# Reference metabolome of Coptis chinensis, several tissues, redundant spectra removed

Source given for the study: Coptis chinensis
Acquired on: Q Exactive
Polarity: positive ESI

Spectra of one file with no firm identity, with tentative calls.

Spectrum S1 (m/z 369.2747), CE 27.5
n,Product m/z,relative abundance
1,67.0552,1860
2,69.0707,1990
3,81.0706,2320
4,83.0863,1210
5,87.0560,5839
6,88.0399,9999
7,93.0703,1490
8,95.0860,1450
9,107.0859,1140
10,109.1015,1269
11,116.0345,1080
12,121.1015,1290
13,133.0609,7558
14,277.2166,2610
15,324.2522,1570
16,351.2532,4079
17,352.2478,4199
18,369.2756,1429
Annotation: Tentatively the lipid FA 16:1 amide of asparagine (C20H36N2O4, [M+H]+). (p = 0.69).
Fragment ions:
  369.2756 C20H37N2O4+ (precursor)
  352.2478 C20H34NO4+ (NH3 lost)
  324.2522 C19H34NO3+ (CH3NO lost)
  277.2166 C18H29O2+ (C2H8N2O2 lost)
  133.0609 C4H9N2O3+
  121.1015 C9H13+
  116.0345 C4H6NO3+
  109.1015 C8H13+
  107.0859 C8H11+
  95.0860 C7H11+
  93.0703 C7H9+
  88.0399 C3H6NO2+
  87.0560 C3H7N2O+
  83.0863 C6H11+
  81.0706 C6H9+
  69.0707 C5H9+
  67.0552 C5H7+

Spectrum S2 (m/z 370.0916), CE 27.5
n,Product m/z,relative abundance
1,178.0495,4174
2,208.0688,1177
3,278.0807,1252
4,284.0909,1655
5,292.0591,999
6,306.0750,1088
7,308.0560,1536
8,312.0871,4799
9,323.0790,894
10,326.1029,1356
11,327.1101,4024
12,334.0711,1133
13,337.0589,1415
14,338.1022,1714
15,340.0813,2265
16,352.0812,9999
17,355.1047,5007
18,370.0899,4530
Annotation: Tentative composition C19H16NO7+. (p = 0.83).
Fragment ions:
  370.0899 C19H16NO7+ (precursor)
  352.0812 C19H14NO6+ (H2O lost)
  340.0813 C18H14NO6+ (CH2O lost)
  337.0589 C18H11NO6+•
  334.0711 C19H12NO5+ (2 H2O lost)
  326.1029 C18H16NO5+ (CO2 lost)
  312.0871 C17H14NO5+ (C2H2O2 lost)
  308.0560 C17H10NO5+ (C2H6O2 lost)
  306.0750 C18H12NO4+ (CH2O2 + H2O lost)
  284.0909 C16H14NO4+ (C3H2O3 lost)
  278.0807 C17H12NO3+ (C2H4O4 lost)
  178.0495 C9H8NO3+

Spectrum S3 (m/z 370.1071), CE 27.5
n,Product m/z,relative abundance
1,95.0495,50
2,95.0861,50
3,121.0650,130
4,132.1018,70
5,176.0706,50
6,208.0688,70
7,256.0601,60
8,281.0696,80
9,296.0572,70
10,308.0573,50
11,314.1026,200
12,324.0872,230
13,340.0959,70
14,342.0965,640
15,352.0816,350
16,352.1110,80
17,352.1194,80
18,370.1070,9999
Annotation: Mass differences fit CH2O to 340.0959. Fragments with one fitting formula: 132.1018 C6H14NO2+, 121.0650 C8H9O+, 95.0861 C7H11+, 95.0495 C6H7O+.

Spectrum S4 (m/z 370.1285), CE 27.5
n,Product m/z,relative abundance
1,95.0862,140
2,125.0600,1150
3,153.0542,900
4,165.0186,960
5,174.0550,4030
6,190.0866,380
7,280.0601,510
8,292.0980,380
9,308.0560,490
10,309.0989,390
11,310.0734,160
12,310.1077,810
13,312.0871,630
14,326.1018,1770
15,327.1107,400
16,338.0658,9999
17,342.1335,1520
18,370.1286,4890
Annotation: Tentative composition C20H20NO6+.

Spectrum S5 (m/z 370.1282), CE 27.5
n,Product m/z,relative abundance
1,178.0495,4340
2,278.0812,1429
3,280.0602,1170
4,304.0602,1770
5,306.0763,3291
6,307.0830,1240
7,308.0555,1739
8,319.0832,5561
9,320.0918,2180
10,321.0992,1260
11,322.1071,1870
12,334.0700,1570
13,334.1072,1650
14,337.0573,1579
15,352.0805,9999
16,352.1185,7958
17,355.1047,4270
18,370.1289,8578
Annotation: Tentative composition C20H20NO6+. (p = 0.90).
Fragment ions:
  370.1289 C20H20NO6+ (precursor)
  355.1047 C19H17NO6+•
  352.1185 C20H18NO5+ (H2O lost)
  334.1072 C20H16NO4+ (2 H2O lost)
  322.1071 C19H16NO4+ (CH4O2 lost)
  321.0992 C19H15NO4+•
  320.0918 C19H14NO4+ (CH6O2 lost)
  319.0832 C19H13NO4+•
  308.0555 C17H10NO5+ (C3H10O lost)
  307.0830 C18H13NO4+•
  306.0763 C18H12NO4+ (C2H8O2 lost)
  304.0602 C18H10NO4+ (C2H10O2 lost)
  280.0602 C16H10NO4+ (C4H10O2 lost)
  278.0812 C17H12NO3+ (C3H8O3 lost)
  178.0495 C9H8NO3+

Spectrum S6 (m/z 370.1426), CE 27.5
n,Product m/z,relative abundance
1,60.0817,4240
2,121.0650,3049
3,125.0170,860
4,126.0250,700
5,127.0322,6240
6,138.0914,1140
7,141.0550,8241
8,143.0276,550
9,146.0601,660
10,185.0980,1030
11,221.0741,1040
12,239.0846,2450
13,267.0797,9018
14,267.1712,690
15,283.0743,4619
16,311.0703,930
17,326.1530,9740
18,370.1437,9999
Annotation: Tentative composition C16H24N3O5S+. (p = 0.58).
Fragment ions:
  370.1437 C16H24N3O5S+ (precursor)
  326.1530 C15H24N3O3S+ (CO2 lost)
  311.0703 C13H15N2O5S+ (C3H9N lost)
  283.0743 C12H15N2O4S+ (C4H9NO lost)
  267.1712 C14H23N2O3+
  267.0797 C12H15N2O3S+
  239.0846 C11H15N2O2S+
  221.0741 C11H13N2OS+
  146.0601 C9H8NO+
  143.0276 C5H7N2OS+
  141.0550 C7H9O3+
  138.0914 C8H12NO+
  127.0322 C5H7N2S+
  125.0170 C5H5N2S+
  121.0650 C8H9O+
  60.0817 C3H10N+

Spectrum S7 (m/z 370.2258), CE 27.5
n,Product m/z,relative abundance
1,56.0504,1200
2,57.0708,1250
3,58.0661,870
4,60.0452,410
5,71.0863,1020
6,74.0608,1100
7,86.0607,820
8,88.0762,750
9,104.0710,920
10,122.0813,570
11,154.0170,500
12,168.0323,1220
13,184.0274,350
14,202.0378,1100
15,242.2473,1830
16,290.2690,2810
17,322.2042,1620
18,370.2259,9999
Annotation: Ion C16H36NO6S+, likely [M+H]+ of C16H35NO6S; structure open. Class: Organic sulfuric acids and derivatives. (p = 0.90).
Fragment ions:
  370.2259 C16H36NO6S+ (precursor)
  322.2042 C15H32NO4S+ (CH4O2 lost)
  290.2690 C16H36NO3+ (SO3 lost)
  242.2473 C15H32NO+
  202.0378 C4H12NO6S+
  184.0274 C4H10NO5S+
  168.0323 C4H10NO4S+
  154.0170 C3H8NO4S+
  122.0813 C4H12NO3+
  104.0710 C4H10NO2+
  88.0762 C4H10NO+
  86.0607 C4H8NO+
  74.0608 C3H8NO+
  71.0863 C5H11+
  60.0452 C2H6NO+
  58.0661 C3H8N+
  57.0708 C4H9+
  56.0504 C3H6N+
Ranked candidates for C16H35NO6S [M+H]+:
  CCCCCCCCCCCC[N+]([O-])(CCO)CCOS(=O)(=O)O (in silico) (0.22)
  something else (0.78)

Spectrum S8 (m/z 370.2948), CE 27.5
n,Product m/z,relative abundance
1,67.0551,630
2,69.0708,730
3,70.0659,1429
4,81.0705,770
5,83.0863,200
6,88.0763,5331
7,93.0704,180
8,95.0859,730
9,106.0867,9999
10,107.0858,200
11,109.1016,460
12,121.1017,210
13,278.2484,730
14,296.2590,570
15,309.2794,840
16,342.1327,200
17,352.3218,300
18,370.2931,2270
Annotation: Tentative composition C21H40NO4+. The call may need more than this one scan. (p = 0.53).
Fragment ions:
  370.2931 C21H40NO4+ (precursor)
  309.2794 C20H37O2+ (CH3NO2 lost)
  296.2590 C18H34NO2+ (C3H6O2 lost)
  278.2484 C18H32NO+ (C3H8O3 lost)
  109.1016 C8H13+
  95.0859 C7H11+
  81.0705 C6H9+
  69.0708 C5H9+
  67.0551 C5H7+

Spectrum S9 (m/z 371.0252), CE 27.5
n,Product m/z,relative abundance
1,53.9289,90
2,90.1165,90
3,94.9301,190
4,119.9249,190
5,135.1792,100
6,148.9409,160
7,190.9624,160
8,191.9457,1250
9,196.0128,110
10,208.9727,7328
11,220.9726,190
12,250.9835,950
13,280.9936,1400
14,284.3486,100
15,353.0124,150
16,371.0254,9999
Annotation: Likely inorganic or metal-containing ion. (p = 0.80)

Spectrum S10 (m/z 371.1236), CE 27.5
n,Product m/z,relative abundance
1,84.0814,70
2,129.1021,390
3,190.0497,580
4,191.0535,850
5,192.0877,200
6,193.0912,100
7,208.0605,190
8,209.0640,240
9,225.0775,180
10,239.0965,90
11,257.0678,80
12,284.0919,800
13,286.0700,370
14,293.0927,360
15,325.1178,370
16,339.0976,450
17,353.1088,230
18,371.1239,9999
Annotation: Tentative composition C19H19N2O6+. (p = 0.65).
Fragment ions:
  371.1239 C19H19N2O6+ (precursor)
  339.0976 C18H15N2O5+ (CH4O lost)
  325.1178 C18H17N2O4+ (CH2O2 lost)
  293.0927 C17H13N2O3+ (C2H6O3 lost)
  286.0700 C15H12NO5+ (C4H7NO lost)
  284.0919 C16H14NO4+ (C3H5NO2 lost)
  208.0605 C10H10NO4+
  190.0497 C10H8NO3+
  84.0814 C5H10N+

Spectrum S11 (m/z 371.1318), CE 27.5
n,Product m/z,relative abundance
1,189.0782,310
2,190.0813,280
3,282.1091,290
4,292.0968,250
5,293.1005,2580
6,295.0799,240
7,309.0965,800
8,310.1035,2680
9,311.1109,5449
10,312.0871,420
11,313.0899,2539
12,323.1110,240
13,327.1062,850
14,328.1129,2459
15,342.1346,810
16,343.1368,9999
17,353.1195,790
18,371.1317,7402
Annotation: Mass differences fit CO to 343.1368, C2H4O2 to 311.1109. Ranked ion formulas (unconfirmed): C15H24NaO9+ 0.15.

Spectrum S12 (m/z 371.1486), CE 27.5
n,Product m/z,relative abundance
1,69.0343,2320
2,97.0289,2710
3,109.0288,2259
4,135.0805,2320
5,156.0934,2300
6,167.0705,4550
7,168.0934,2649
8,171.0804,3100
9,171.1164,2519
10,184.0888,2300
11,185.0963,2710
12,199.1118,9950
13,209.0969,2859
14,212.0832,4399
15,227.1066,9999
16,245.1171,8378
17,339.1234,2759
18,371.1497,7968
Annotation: Tentative composition C21H23O6+. The call may need more than this one scan. (p = 0.55).
Fragment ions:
  371.1497 C21H23O6+ (precursor)
  339.1234 C20H19O5+ (CH4O lost)
  245.1171 C15H17O3+
  227.1066 C15H15O2+
  212.0832 C14H12O2+•
  209.0969 C15H13O+
  199.1118 C14H15O+
  185.0963 C13H13O+
  184.0888 C13H12O+•
  171.1164 C13H15+
  171.0804 C12H11O+
  168.0934 C13H12+•
  167.0705 C9H11O3+
  156.0934 C12H12+•
  135.0805 C9H11O+
  109.0288 C6H5O2+
  97.0289 C5H5O2+
  69.0343 C4H5O+

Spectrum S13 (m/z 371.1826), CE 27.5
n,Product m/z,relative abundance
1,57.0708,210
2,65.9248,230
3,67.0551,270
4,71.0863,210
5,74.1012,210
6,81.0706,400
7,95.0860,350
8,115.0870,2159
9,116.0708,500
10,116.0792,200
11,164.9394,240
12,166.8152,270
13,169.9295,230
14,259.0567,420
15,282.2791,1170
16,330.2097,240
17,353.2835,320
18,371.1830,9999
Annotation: Fragments with one fitting formula: 116.0708 C5H10NO2+, 115.0870 C5H11N2O+, 95.0860 C7H11+, 81.0706 C6H9+.

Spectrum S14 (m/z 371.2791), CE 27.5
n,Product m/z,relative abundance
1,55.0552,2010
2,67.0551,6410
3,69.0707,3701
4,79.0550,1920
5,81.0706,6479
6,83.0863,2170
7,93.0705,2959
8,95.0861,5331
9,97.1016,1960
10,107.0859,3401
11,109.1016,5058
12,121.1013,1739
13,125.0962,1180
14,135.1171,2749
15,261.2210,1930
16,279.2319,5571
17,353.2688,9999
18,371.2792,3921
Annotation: Ion C21H39O5+, likely [M+H]+ of C21H38O5; structure open. (p = 0.70).
Fragment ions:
  371.2792 C21H39O5+ (precursor)
  353.2688 C21H37O4+ (H2O lost)
  279.2319 C18H31O2+ (C3H8O3 lost)
  261.2210 C18H29O+
  135.1171 C10H15+
  125.0962 C8H13O+
  121.1013 C9H13+
  109.1016 C8H13+
  107.0859 C8H11+
  97.1016 C7H13+
  95.0861 C7H11+
  93.0705 C7H9+
  83.0863 C6H11+
  81.0706 C6H9+
  79.0550 C6H7+
  69.0707 C5H9+
  67.0551 C5H7+
  55.0552 C4H7+

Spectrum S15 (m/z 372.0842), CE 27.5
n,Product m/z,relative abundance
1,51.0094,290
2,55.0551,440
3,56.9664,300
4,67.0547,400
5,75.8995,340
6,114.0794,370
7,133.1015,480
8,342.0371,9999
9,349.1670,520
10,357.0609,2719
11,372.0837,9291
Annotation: Tentative composition C20H15NNaO5+. (p = 0.52).
Fragment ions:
  372.0837 C20H15NNaO5+ (precursor)
  357.0609 C19H12NNaO5+•
  67.0547 C5H7+
  55.0551 C4H7+
Ranked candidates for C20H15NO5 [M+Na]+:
  4,9-dimethoxy-7-(phenyliminomethyl)furo[3,2-g]chromen-5-one, COc1c2occc2c(OC)c2c(=O)cc(C=Nc3ccccc3)oc12 (0.20)
  something else (0.80)

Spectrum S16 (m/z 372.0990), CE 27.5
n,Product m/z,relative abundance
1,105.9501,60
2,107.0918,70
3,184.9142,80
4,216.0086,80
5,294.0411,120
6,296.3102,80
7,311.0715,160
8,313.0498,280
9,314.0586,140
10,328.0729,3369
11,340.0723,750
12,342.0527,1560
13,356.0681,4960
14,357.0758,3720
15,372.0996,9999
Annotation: Mass differences fit CH4O to 340.0723. Ranked ion formulas (unconfirmed): C19H19NO5P+ 0.18; C20H19ClNO4+ 0.12; C16H19N3NaO4S+ 0.10.

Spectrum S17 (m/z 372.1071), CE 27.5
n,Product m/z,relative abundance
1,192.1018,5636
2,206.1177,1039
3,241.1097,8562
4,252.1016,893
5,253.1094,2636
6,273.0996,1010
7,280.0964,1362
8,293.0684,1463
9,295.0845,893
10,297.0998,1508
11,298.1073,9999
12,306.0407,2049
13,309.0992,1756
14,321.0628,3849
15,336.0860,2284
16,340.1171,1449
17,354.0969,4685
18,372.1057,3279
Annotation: Ion C19H18NO7+, likely [M+H]+ of C19H17NO7; structure open. (p = 0.74).
Fragment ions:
  372.1057 C19H18NO7+ (precursor)
  354.0969 C19H16NO6+ (H2O lost)
  336.0860 C19H14NO5+ (2 H2O lost)
  321.0628 C18H11NO5+•
  309.0992 C18H15NO4+•
  298.1073 C17H16NO4+ (C2H2O3 lost)
  297.0998 C17H15NO4+•
  293.0684 C17H11NO4+•
  280.0964 C17H14NO3+ (C2H4O4 lost)
  273.0996 C15H15NO4+•
  253.1094 C16H15NO2+•
  252.1016 C16H14NO2+
  241.1097 C15H15NO2+•
  192.1018 C11H14NO2+

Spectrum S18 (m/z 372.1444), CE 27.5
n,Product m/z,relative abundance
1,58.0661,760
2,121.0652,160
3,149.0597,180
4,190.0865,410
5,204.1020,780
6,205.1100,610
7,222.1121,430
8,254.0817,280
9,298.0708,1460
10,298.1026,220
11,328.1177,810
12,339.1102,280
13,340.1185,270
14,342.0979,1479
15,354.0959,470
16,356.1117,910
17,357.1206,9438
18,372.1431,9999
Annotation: Ion C20H22NO6+, likely [M+H]+ of C20H21NO6; structure open. (p = 0.77).
Fragment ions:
  372.1431 C20H22NO6+ (precursor)
  357.1206 C19H19NO6+•
  356.1117 C19H18NO6+ (CH4 lost)
  342.0979 C18H16NO6+ (C2H6 lost)
  328.1177 C18H18NO5+ (C2H4O lost)
  298.0708 C16H12NO5+ (C4H10O lost)
  222.1121 C12H16NO3+
  204.1020 C12H14NO2+
  190.0865 C11H12NO2+
  58.0661 C3H8N+

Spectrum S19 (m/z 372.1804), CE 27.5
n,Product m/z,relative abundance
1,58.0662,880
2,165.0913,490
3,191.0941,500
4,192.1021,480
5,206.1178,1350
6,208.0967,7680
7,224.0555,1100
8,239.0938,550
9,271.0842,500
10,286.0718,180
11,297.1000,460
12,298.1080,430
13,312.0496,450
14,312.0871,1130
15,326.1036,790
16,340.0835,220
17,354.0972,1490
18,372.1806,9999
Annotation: Ion C21H26NO5+, likely [M+H]+ of C21H25NO5; structure open. (p = 0.85).
Fragment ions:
  372.1806 C21H26NO5+ (precursor)
  298.1080 C17H16NO4+ (C4H10O lost)
  224.0555 C10H10NO5+
  208.0967 C11H14NO3+
  206.1178 C12H16NO2+
  192.1021 C11H14NO2+
  165.0913 C10H13O2+
Ranked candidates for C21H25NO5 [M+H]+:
  Capaurine, COc1cc2c(c(O)c1OC)C1Cc3ccc(OC)c(OC)c3CN1CC2 (0.19)
  COc1ccc2c(c1OC)CN1CCc3cc(O)c(OC)c(OC)c3C1C2 (0.06)
  COc1cc2c(c(OC)c1)CN1CCc3cc(OC)c(O)c(OC)c3C1C2 (0.03)
  something else (0.72)

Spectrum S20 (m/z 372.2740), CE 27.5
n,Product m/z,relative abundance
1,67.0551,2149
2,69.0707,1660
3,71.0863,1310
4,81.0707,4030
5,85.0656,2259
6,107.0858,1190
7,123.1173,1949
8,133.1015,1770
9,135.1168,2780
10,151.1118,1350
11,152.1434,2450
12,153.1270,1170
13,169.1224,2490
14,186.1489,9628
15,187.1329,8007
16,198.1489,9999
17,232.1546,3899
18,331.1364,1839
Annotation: Tentative composition C20H38NO5+. (p = 0.87).
Fragment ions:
  232.1546 C11H22NO4+
  198.1489 C11H20NO2+
  187.1329 C10H19O3+
  186.1489 C10H20NO2+
  169.1224 C10H17O2+
  153.1270 C10H17O+
  152.1434 C10H18N+
  151.1118 C10H15O+
  135.1168 C10H15+
  133.1015 C10H13+
  123.1173 C9H15+
  107.0858 C8H11+
  85.0656 C5H9O+
  81.0707 C6H9+
  71.0863 C5H11+
  69.0707 C5H9+
  67.0551 C5H7+

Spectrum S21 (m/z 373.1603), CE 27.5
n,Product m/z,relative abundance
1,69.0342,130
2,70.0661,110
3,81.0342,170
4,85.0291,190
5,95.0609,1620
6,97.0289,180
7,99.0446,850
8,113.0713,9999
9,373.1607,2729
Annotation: Ranked ion formulas (unconfirmed): C16H25N2O8+ 0.72. If right, neutral C16H24N2O8, [M+H]+. Assuming C16H25N2O8+: peaks explained: 113.0713 C5H9N2O+, 99.0446 C5H7O2+, 95.0609 C5H7N2+.

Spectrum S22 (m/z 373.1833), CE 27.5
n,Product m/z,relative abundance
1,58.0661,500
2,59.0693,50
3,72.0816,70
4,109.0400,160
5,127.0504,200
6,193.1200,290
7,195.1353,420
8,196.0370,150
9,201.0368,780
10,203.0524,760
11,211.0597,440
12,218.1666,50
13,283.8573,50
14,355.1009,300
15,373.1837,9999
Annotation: Ion C16H30NaO8+, likely [M+Na]+ of C16H30O8; structure open. (p = 0.72).
Fragment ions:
  373.1837 C16H30NaO8+ (precursor)
  203.0524 C6H12NaO6+
  201.0368 C6H10NaO6+
  195.1353 C10H20NaO2+
  193.1200 C10H18NaO2+

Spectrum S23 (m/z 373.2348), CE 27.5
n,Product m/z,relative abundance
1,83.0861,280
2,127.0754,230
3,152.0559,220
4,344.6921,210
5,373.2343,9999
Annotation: Tentative composition C21H34NaO4+. (p = 0.52).
Fragment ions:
  373.2343 C21H34NaO4+ (precursor)
  127.0754 C7H11O2+
  83.0861 C6H11+
Ranked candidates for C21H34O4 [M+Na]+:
  2,5-dimethoxy-3-tridecylcyclohexa-2,5-diene-1,4-dione, CCCCCCCCCCCCCC1=C(OC)C(=O)C=C(OC)C1=O (0.28)
  something else (0.72)

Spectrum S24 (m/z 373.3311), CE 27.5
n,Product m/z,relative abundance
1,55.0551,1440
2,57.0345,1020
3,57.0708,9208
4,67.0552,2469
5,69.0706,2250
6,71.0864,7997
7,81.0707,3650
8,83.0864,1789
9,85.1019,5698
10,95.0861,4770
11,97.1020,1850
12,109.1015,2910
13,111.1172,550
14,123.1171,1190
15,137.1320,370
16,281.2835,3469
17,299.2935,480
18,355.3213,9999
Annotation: Probably MG 19:0, C22H44O4, as [M+H]+. (p = 0.79).
Fragment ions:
  355.3213 C22H43O3+ (H2O lost)
  299.2935 C19H39O2+ (C3H6O2 lost)
  281.2835 C19H37O+ (C3H8O3 lost)
  123.1171 C9H15+
  111.1172 C8H15+
  109.1015 C8H13+
  97.1020 C7H13+
  95.0861 C7H11+
  85.1019 C6H13+
  83.0864 C6H11+
  81.0707 C6H9+
  71.0864 C5H11+
  69.0706 C5H9+
  67.0552 C5H7+
  57.0708 C4H9+
  57.0345 C3H5O+
  55.0551 C4H7+

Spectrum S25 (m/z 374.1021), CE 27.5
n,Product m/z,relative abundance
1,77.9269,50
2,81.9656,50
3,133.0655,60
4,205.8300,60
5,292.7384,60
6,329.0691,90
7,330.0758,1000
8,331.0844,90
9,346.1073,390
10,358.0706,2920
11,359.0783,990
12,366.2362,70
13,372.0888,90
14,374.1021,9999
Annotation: Mass differences fit CO to 346.1073. Ranked ion formulas (unconfirmed): C22H16NO5+ 0.85. Assuming C22H16NO5+: main product ions: 358.0706 C21H12NO5+, 346.1073 C21H16NO4+, 330.0758 C20H12NO4+.
